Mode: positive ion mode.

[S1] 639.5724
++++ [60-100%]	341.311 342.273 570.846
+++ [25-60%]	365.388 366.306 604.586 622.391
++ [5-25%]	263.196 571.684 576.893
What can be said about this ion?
Ion formula probably C39H76NO5+. The selected precursor is its M+1 isotope peak. Eluted at 548 s.

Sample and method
Species: Mus musculus
Mass spectrometer: LTQ-FT Thermo Scientific
Preparation in this study: Lipid droplets isolated from mouse liver, lipids extracted, diluted 1:50 for TG and 1:3 for phospholipids; reverse-phase C18 UHPLC (Hypersil GOLD) with positive ESI on LTQ-FT Ultra.
Run details: genotype: wild type; method: TG positive mode LC-MS, LTQ ion trap; material: hepatocyte lipid droplets; treatment: fasted, normal chow diet
Dataset: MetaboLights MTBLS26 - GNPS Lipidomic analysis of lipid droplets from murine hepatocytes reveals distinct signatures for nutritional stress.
Tags: murine
